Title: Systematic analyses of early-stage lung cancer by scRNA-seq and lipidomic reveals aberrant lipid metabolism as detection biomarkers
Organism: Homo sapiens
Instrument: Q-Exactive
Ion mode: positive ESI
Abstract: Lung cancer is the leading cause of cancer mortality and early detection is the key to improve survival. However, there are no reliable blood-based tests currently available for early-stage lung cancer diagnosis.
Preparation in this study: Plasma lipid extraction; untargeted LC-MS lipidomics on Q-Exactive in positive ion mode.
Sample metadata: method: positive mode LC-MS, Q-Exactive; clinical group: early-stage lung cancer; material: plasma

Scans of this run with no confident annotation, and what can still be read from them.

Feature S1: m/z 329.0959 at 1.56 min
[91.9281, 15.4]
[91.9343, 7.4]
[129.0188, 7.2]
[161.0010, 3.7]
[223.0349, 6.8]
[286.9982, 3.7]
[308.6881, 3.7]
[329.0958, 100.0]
Composition C11H18N2NaO8+; not identified further. Another ion of the same compound would help confirm this.

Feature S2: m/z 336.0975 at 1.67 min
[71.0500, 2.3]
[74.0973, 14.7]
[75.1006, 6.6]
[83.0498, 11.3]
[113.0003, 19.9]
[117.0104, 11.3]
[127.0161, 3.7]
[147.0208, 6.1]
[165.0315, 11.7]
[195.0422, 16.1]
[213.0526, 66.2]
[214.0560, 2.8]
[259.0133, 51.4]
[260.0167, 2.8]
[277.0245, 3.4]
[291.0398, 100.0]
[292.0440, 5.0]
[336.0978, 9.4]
Losses from the precursor: C2H7N to 291.0398. By mass alone: 74.0973 C4H12N+.

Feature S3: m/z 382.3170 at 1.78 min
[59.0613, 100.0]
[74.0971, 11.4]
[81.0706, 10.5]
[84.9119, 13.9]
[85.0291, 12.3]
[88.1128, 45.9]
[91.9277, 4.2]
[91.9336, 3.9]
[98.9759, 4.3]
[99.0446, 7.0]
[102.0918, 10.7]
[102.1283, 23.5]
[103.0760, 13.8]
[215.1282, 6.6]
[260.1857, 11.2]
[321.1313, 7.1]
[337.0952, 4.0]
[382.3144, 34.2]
Formula candidates: C20H40N5O2+ (score 0.11, explains 64%). By mass alone: 102.1283 C6H16N+, 88.1128 C5H14N+, 85.0291 C4H5O2+, 81.0706 C6H9+, 74.0971 C4H12N+, 59.0613 C2H7N2+.

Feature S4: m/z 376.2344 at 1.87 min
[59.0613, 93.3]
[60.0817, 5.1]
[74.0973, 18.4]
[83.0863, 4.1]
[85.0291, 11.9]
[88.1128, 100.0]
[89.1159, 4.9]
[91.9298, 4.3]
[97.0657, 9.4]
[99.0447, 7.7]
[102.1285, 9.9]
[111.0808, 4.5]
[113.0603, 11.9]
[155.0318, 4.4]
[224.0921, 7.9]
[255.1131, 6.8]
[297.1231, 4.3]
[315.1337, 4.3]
Formula candidates: C19H30N5O3+ (score 0.11, explains 80%). By mass alone: 102.1285 C6H16N+, 88.1128 C5H14N+, 85.0291 C4H5O2+, 74.0973 C4H12N+, 60.0817 C3H10N+, 59.0613 C2H7N2+.

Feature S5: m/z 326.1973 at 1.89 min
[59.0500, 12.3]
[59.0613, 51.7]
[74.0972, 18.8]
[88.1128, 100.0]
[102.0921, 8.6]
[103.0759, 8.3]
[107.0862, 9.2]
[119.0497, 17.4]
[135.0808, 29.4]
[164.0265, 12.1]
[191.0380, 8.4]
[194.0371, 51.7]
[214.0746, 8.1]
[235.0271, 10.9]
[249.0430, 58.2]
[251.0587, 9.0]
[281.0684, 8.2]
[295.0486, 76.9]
By mass alone: 107.0862 C8H11+, 88.1128 C5H14N+, 74.0972 C4H12N+, 59.0613 C2H7N2+, 59.0500 C3H7O+.

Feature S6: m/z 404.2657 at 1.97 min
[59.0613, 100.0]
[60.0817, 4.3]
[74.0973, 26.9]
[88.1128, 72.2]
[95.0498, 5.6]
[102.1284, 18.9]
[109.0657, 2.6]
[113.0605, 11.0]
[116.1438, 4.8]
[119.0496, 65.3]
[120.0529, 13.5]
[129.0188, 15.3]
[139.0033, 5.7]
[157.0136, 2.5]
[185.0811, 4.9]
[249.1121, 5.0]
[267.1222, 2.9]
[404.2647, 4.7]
By mass alone: 102.1284 C6H16N+, 88.1128 C5H14N+, 74.0973 C4H12N+, 59.0613 C2H7N2+.

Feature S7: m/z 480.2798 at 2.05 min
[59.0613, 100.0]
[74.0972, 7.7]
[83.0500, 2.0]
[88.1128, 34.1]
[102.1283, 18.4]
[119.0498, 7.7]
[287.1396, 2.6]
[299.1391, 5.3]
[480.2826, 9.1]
By mass alone: 102.1283 C6H16N+, 88.1128 C5H14N+, 74.0972 C4H12N+, 59.0613 C2H7N2+.

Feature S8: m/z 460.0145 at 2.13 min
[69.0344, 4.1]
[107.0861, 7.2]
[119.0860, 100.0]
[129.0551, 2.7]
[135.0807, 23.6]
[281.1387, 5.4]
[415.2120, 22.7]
By mass alone: 119.0860 C9H11+, 107.0861 C8H11+.

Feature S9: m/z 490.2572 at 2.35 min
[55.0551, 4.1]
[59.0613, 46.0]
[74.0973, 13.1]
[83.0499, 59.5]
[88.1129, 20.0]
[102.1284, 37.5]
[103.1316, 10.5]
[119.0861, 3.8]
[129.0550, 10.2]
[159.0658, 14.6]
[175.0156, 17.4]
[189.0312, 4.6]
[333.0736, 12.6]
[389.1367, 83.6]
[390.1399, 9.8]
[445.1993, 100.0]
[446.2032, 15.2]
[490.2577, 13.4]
Losses from the precursor: C2H7N to 445.1993. By mass alone: 102.1284 C6H16N+, 88.1129 C5H14N+, 74.0973 C4H12N+, 59.0613 C2H7N2+.

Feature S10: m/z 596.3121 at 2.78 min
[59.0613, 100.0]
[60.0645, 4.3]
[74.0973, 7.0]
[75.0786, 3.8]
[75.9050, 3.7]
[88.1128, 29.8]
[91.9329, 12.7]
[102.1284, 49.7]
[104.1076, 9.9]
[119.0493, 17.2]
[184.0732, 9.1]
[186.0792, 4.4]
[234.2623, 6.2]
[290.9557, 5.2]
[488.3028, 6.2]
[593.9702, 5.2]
By mass alone: 104.1076 C5H14NO+, 102.1284 C6H16N+, 88.1128 C5H14N+, 74.0973 C4H12N+, 59.0613 C2H7N2+.

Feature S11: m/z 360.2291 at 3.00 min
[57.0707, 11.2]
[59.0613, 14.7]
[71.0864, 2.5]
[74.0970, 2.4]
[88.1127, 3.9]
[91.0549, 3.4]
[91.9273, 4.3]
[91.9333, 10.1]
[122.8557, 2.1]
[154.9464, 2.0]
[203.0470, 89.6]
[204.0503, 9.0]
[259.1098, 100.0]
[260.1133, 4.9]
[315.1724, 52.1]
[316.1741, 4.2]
Formula candidates: C20H30N3O3+ (score 0.25, explains 75%). Losses from the precursor: C2H7N to 315.1724. By mass alone: 59.0613 C2H7N2+, 57.0707 C4H9+.

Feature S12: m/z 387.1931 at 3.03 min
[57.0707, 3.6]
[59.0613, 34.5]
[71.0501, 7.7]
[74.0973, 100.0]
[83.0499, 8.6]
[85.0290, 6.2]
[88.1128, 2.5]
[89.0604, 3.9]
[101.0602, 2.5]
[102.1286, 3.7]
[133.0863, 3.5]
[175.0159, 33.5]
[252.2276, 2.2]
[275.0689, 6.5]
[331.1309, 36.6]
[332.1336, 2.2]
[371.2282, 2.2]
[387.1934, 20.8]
Ion C21H27N2O5+, likely [M+H]+ of C21H26N2O5; structure open.
Assigned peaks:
- m/z 387.1934 C21H27N2O5+ (precursor)
- m/z 331.1309 C17H19N2O5+ (loss of C4H8)
- m/z 275.0689 C13H11N2O5+ (loss of C8H16)
- m/z 85.0290 C4H5O2+
- m/z 83.0499 C5H7O+
- m/z 74.0973 C4H12N+
- m/z 71.0501 C4H7O+
- m/z 59.0613 C2H7N2+

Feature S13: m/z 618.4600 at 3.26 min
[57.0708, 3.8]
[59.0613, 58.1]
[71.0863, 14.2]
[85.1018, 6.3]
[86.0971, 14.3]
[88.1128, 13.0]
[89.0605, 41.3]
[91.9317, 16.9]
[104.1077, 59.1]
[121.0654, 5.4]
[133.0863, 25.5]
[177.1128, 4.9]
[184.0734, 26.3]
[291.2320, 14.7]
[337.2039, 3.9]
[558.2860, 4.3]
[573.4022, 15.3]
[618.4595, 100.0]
Losses from the precursor: C2H7N to 573.4022. By mass alone: 104.1077 C5H14NO+, 89.0605 C4H9O2+, 88.1128 C5H14N+, 86.0971 C5H12N+, 85.1018 C6H13+, 71.0863 C5H11+, 59.0613 C2H7N2+, 57.0708 C4H9+. Possible markers: 104.1077 (choline), 89.0605 (polyethylene glycol unit).

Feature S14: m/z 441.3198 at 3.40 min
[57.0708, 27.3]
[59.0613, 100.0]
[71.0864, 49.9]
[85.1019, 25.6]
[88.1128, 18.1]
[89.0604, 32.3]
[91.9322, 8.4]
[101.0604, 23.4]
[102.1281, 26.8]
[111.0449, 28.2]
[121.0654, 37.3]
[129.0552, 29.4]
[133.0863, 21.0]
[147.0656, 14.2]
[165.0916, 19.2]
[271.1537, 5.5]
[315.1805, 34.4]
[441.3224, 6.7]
Composition C25H45O6+; not identified further.
Assigned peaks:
- m/z 441.3224 C25H45O6+ (precursor)
- m/z 315.1805 C16H27O6+ (loss of C9H18)
- m/z 271.1537 C14H23O5+ (loss of C11H22O)
- m/z 165.0916 C10H13O2+
- m/z 147.0656 C6H11O4+
- m/z 129.0552 C6H9O3+
- m/z 121.0654 C8H9O+
- m/z 111.0449 C6H7O2+
- m/z 101.0604 C5H9O2+
- m/z 85.1019 C6H13+
- m/z 71.0864 C5H11+
- m/z 57.0708 C4H9+

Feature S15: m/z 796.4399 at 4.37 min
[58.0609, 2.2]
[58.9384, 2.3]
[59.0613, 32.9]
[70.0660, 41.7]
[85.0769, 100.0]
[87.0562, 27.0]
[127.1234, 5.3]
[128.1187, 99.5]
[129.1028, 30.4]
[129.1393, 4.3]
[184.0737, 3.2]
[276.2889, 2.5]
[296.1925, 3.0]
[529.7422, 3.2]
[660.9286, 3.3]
By mass alone: 127.1234 C7H15N2+, 87.0562 C3H7N2O+, 85.0769 C4H9N2+, 70.0660 C4H8N+, 59.0613 C2H7N2+. Possible markers: 70.0660 (proline immonium).

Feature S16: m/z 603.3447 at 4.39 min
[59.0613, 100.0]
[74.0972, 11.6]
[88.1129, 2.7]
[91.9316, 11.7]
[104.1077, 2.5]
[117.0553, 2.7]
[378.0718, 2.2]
By mass alone: 74.0972 C4H12N+, 59.0613 C2H7N2+.

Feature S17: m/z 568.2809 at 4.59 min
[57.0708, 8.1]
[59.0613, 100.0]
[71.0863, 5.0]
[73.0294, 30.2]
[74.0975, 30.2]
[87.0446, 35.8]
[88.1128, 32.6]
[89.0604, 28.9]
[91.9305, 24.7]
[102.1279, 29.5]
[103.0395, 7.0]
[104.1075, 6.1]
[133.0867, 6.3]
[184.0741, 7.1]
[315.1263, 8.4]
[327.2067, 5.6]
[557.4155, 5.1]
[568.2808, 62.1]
By mass alone: 104.1075 C5H14NO+, 103.0395 C4H7O3+, 102.1279 C6H16N+, 89.0604 C4H9O2+, 88.1128 C5H14N+, 87.0446 C4H7O2+, 74.0975 C4H12N+, 73.0294 C3H5O2+, 59.0613 C2H7N2+, 57.0708 C4H9+. Possible markers: 89.0604 (polyethylene glycol unit).

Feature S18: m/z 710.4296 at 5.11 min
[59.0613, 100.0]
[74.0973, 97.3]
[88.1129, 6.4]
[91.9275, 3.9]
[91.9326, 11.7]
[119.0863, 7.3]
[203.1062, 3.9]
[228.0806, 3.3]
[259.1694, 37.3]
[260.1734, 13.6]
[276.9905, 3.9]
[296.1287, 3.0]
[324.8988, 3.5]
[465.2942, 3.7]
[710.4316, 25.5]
By mass alone: 119.0863 C9H11+, 88.1129 C5H14N+, 74.0973 C4H12N+, 59.0613 C2H7N2+.

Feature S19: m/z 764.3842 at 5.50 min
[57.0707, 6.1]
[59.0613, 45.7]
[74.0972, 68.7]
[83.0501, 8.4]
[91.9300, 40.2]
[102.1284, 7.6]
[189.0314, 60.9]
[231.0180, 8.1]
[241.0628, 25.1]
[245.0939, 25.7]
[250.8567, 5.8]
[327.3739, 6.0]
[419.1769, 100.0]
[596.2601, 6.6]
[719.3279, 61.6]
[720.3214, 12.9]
Losses from the precursor: C2H7N to 719.3279. By mass alone: 102.1284 C6H16N+, 83.0501 C5H7O+, 74.0972 C4H12N+, 59.0613 C2H7N2+, 57.0707 C4H9+.

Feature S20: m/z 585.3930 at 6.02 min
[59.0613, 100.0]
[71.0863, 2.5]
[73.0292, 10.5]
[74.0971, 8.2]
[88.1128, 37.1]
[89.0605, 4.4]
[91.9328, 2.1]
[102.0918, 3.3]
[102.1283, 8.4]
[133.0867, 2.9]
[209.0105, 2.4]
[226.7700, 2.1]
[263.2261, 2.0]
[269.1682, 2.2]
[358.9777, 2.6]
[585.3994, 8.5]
By mass alone: 102.1283 C6H16N+, 88.1128 C5H14N+, 74.0971 C4H12N+, 73.0292 C3H5O2+, 59.0613 C2H7N2+.

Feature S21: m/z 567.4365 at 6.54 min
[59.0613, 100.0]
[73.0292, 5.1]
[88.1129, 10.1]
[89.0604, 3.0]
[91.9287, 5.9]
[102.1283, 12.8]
Formula candidates: C32H59N2O6+ (score 0.33, explains 75%). By mass alone: 102.1283 C6H16N+, 88.1129 C5H14N+, 73.0292 C3H5O2+, 59.0613 C2H7N2+.

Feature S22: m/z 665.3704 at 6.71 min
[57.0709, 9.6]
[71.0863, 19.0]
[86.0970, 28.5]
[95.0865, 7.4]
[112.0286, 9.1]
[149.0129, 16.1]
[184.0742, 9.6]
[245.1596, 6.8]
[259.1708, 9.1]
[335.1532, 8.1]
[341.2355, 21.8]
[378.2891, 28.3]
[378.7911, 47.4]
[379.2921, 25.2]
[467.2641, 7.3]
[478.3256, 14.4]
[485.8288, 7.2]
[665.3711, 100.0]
By mass alone: 95.0865 C7H11+, 86.0970 C5H12N+, 71.0863 C5H11+, 57.0709 C4H9+.

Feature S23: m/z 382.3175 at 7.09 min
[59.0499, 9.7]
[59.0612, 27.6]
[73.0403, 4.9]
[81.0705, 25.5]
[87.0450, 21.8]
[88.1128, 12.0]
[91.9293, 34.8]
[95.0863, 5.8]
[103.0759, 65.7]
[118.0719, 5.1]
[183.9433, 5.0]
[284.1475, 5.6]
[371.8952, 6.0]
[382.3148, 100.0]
By mass alone: 95.0863 C7H11+, 88.1128 C5H14N+, 87.0450 C4H7O2+, 81.0705 C6H9+, 73.0403 C2H5N2O+, 59.0612 C2H7N2+, 59.0499 C3H7O+.

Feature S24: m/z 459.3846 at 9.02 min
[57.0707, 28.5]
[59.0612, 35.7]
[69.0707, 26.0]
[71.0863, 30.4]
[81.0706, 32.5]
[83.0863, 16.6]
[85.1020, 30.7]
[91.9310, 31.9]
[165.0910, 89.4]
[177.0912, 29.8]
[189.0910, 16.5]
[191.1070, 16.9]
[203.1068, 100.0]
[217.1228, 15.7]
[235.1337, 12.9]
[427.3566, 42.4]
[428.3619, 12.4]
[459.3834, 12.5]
Composition C30H51O3+; not identified further. This scan alone may not settle the call.
Assigned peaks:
- m/z 459.3834 C30H51O3+ (precursor)
- m/z 427.3566 C29H47O2+ (loss of CH4O)
- m/z 235.1337 C14H19O3+
- m/z 217.1228 C14H17O2+
- m/z 203.1068 C13H15O2+
- m/z 191.1070 C12H15O2+
- m/z 189.0910 C12H13O2+
- m/z 177.0912 C11H13O2+
- m/z 165.0910 C10H13O2+
- m/z 85.1020 C6H13+
- m/z 83.0863 C6H11+
- m/z 81.0706 C6H9+
- m/z 71.0863 C5H11+
- m/z 69.0707 C5H9+
- m/z 57.0707 C4H9+

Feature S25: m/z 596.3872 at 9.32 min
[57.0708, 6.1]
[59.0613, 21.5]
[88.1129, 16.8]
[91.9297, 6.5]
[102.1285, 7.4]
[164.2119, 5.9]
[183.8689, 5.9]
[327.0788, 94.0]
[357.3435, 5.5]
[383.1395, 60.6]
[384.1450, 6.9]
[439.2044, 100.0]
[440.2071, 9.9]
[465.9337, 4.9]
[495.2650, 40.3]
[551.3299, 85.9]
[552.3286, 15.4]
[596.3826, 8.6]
Losses from the precursor: C2H7N to 551.3299. By mass alone: 102.1285 C6H16N+, 88.1129 C5H14N+, 59.0613 C2H7N2+, 57.0708 C4H9+.
